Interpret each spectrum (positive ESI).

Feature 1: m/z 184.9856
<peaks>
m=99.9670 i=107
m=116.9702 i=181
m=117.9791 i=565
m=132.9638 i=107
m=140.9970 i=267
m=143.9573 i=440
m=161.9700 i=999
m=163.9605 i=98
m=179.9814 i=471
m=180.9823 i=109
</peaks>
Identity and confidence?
Likely inorganic or metal-containing ion. Elutes at 10.0 min.

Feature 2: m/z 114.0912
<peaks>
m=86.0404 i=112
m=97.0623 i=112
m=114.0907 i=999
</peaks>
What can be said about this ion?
Composition C6H12NO+; not identified further. This scan alone may not settle the call. Elutes at 9.5 min.

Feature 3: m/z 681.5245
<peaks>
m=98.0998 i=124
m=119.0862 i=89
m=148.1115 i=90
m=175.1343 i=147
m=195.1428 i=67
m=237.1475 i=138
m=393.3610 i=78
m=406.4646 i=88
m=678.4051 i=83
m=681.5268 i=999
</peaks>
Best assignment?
By mass alone: 148.1115 C10H14N+, 119.0862 C9H11+. Elutes at 9.7 min.

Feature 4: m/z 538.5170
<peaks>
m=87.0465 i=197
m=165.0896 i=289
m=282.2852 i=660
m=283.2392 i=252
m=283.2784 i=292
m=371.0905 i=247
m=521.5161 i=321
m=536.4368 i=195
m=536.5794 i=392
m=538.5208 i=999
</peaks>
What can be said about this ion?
Best ion formula, uncertain: C34H68NO3+. Some main peaks are unassigned, so the spectrum may be mixed. Elutes at 9.7 min.

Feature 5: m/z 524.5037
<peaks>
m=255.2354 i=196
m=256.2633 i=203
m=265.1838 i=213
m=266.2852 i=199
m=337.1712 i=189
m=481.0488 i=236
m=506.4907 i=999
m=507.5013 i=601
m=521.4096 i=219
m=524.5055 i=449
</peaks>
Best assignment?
Likely the lipid Cer 33:1;O2 (C33H65NO3, [M+H]+). Elutes at 9.4 min.

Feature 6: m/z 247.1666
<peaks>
m=124.0874 i=999 (C6H10N3+)
m=125.0872 i=62
m=165.1136 i=28
m=165.9826 i=23
m=187.0248 i=22
m=188.0077 i=79
m=206.0230 i=26
m=206.1376 i=23
m=247.1659 i=491 (precursor)
</peaks>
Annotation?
Composition C12H19N6+; not identified further. This scan alone may not settle the call. Elutes at 9.9 min.

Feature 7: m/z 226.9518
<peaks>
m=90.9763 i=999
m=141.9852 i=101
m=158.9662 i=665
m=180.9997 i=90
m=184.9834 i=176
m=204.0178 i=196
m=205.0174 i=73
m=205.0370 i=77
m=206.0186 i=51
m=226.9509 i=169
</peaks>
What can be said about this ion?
Likely inorganic or metal-containing ion. Elutes at 9.9 min.

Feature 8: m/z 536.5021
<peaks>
m=124.0814 i=72
m=262.2471 i=98
m=264.2689 i=944 (C18H34N+)
m=265.2722 i=203
m=281.3027 i=90
m=282.2755 i=238
m=518.4915 i=999 (C34H64NO2+)
m=519.5026 i=273
m=520.4999 i=86
m=536.5069 i=120 (precursor)
</peaks>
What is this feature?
Tentatively the lipid Cer 34:2;O2 (C34H65NO3, [M+H]+). Elutes at 9.5 min.

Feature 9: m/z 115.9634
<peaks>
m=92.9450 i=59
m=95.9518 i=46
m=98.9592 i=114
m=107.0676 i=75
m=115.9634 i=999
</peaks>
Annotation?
Likely inorganic or metal-containing ion. This scan alone may not settle the call. Elutes at 10.0 min.

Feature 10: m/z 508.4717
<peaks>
m=226.2161 i=999 (C14H28NO+)
m=227.2245 i=91
m=244.2268 i=504 (C14H30NO2+)
m=245.2318 i=85
m=254.2467 i=539 (C16H32NO+)
m=255.2497 i=108
m=272.2603 i=103 (C16H34NO2+)
m=282.2785 i=186 (C18H36NO+)
m=308.2950 i=64 (C20H38NO+)
m=508.4771 i=140 (precursor)
</peaks>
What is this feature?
Likely the lipid Cer 32:2;O2 (C32H61NO3, [M+H]+). Elutes at 9.8 min.

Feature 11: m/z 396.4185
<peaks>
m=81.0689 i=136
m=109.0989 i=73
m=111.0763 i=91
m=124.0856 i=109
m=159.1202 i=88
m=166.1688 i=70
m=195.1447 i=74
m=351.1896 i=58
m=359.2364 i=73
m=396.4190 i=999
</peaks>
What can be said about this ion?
Best ion formula, uncertain: C26H54NO+. This scan alone may not settle the call. Elutes at 9.5 min.

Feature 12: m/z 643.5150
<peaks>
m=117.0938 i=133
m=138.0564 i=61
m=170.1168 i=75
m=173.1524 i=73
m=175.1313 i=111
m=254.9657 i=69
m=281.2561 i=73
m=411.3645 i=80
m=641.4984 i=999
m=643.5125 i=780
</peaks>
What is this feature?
Best ion formula, uncertain: C35H72NaO8+. This ion alone may not settle the call. Elutes at 9.3 min.

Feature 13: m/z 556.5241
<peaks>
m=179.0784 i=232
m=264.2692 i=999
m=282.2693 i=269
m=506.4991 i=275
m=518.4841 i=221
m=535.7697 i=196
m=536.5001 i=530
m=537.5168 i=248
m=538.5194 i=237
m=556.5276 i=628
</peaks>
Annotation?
No confident match or formula. Elutes at 9.5 min.

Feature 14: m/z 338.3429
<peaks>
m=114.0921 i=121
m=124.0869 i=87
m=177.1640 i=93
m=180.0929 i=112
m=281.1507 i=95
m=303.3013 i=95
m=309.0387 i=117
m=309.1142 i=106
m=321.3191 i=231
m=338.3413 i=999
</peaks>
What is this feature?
Composition C22H44NO+; not identified further. This scan alone may not settle the call. Elutes at 9.3 min.

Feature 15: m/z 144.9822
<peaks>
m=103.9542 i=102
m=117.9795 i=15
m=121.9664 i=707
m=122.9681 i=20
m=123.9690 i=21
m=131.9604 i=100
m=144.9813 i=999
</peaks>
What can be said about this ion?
Likely inorganic or metal-containing ion. Elutes at 9.8 min.

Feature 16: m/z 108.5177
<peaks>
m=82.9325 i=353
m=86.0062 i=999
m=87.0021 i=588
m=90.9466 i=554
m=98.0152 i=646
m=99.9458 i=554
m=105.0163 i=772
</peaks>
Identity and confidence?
Likely inorganic or metal-containing ion. This scan alone may not settle the call. Elutes at 10.0 min.

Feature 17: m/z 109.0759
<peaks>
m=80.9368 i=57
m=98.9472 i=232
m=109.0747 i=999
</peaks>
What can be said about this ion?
Best ion formula, uncertain: C6H9N2+. This scan alone may not settle the call. Elutes at 9.9 min.

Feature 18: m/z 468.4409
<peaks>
m=200.1586 i=36
m=226.2165 i=999 (C14H28NO+)
m=227.2223 i=116
m=244.2276 i=615 (C14H30NO2+)
m=245.2354 i=169
m=254.2430 i=99
m=272.2619 i=57
m=273.2681 i=45
m=342.2040 i=53
m=417.3494 i=42
</peaks>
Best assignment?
C29H58NO3+; most likely C29H57NO3 as [M+H]+. No structure assigned. This scan alone may not settle the call. Elutes at 9.3 min.

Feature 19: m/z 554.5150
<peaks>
m=236.2366 i=114 (C16H30N+)
m=252.2641 i=192
m=264.2690 i=999 (C18H34N+)
m=265.2698 i=180
m=413.3740 i=94
m=507.4952 i=129
m=518.4861 i=151
m=536.4987 i=767 (C34H66NO3+)
m=537.5011 i=365
m=538.5085 i=166
</peaks>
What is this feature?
C34H68NO4+; most likely C34H67NO4 as [M+H]+. No structure assigned. This scan alone may not settle the call. Elutes at 9.6 min.

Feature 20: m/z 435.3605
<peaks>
m=98.9851 i=999 (H4O4P+)
m=113.1356 i=87
m=116.9941 i=75
m=145.1281 i=65
m=179.1737 i=59
m=205.1901 i=58
m=267.1790 i=136
m=390.1907 i=54
m=433.2634 i=96
m=435.3631 i=179 (precursor)
</peaks>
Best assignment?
Tentatively Tris(2-ethylhexyl)phosphate, CCCCC(CC)COP(=O)(OCC(CC)CCCC)OCC(CC)CCCC or a related isomer (C24H51O4P, [M+H]+). This scan alone may not settle the call. Elutes at 9.3 min.
Chance of each structure for C24H51O4P [M+H]+: Tris(2-ethylhexyl)phosphate, CCCCC(CC)COP(=O)(OCC(CC)CCCC)OCC(CC)CCCC (35%) | didodecyl hydrogen phosphate, CCCCCCCCCCCCOP(=O)(O)OCCCCCCCCCCCC (6%) | trioctyl phosphate, CCCCCCCCOP(=O)(OCCCCCCCC)OCCCCCCCC (4%) | other (55%)

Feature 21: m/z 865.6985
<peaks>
m=117.0921 i=103 (C6H13O2+)
m=145.1221 i=999 (C8H17O2+)
m=146.1266 i=72
m=217.1800 i=52 (C12H25O3+)
m=233.1780 i=33
m=289.2382 i=251 (C16H33O4+)
m=290.2416 i=106
m=361.2980 i=87
m=433.3529 i=108 (C24H49O6+)
m=577.4763 i=37
</peaks>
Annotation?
Best ion formula, uncertain: C48H97O12+. This scan alone may not settle the call. Elutes at 9.3 min.

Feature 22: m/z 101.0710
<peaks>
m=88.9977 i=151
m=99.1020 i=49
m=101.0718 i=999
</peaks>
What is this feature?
Best ion formula, uncertain: C4H9N2O+. This scan alone may not settle the call. Elutes at 10.0 min.

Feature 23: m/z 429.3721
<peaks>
m=163.1139 i=25
m=165.0909 i=359 (C10H13O2+)
m=173.1287 i=27
m=177.0909 i=51 (C11H13O2+)
m=191.1115 i=27
m=219.1358 i=57 (C14H19O2+)
m=261.1861 i=26 (C17H25O2+)
m=275.2052 i=41
m=383.3784 i=25
m=429.3730 i=999 (precursor)
</peaks>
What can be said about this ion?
Best ion formula, uncertain: C29H49O2+. Elutes at 9.7 min.

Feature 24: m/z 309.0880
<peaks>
m=189.0065 i=63
m=204.0194 i=324
m=206.0155 i=76
m=210.0174 i=68
m=227.0353 i=57 (C13H8ClN2+)
m=228.0163 i=159
m=268.0635 i=999 (C15H11ClN3+)
m=269.0664 i=115
m=270.0646 i=225
m=309.0923 i=761 (precursor)
</peaks>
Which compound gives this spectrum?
Best ion formula, uncertain: C17H14ClN4+. This scan alone may not settle the call. Elutes at 9.9 min.

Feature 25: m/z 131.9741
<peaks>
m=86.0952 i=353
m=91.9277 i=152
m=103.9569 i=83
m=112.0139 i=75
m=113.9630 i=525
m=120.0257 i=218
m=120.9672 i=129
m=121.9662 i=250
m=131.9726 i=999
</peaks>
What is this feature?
Likely inorganic or metal-containing ion. Elutes at 10.0 min.

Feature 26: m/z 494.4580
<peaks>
m=226.2145 i=999 (C14H28NO+)
m=227.2215 i=133
m=230.0926 i=87
m=244.2245 i=431
m=245.2336 i=107
m=254.2433 i=221
m=272.2654 i=174
m=435.3600 i=97
m=489.8168 i=97
m=494.4620 i=127
</peaks>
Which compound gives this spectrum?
Best ion formula, uncertain: C31H60NO3+. This scan alone may not settle the call. Elutes at 9.5 min.

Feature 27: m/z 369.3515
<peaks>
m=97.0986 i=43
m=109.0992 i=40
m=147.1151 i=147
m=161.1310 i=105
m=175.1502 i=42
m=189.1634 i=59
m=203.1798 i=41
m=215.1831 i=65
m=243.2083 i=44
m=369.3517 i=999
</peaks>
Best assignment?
Composition C27H45+; not identified further. Elutes at 9.6 min.

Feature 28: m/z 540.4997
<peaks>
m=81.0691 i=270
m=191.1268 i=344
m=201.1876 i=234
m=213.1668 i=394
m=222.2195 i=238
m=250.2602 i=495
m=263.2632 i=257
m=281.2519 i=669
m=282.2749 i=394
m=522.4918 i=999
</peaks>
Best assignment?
Best ion formula, uncertain: C33H66NO4+. Some main peaks are unassigned, so the spectrum may be mixed. Elutes at 9.3 min.

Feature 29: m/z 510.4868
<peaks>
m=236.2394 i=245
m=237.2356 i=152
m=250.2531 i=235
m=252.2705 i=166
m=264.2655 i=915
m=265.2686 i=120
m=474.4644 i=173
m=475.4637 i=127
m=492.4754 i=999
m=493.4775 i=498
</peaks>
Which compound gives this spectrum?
Composition C32H64NO3+; not identified further. This scan alone may not settle the call. Some main peaks are unassigned, so the spectrum may be mixed. Elutes at 9.4 min.

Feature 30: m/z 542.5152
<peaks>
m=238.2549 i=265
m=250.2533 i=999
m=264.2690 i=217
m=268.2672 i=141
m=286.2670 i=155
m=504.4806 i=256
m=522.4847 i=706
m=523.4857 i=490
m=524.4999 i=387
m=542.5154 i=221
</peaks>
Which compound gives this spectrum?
Best ion formula, uncertain: C33H68NO4+. Elutes at 9.3 min.

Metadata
Organism or sample type: Homo sapiens
Acquired on: maXis
Preparation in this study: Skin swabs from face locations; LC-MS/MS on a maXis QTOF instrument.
Run details: material: facial skin swab; time: day 14, 0 hours after use; treatment: Colgate facial cleanser
Project: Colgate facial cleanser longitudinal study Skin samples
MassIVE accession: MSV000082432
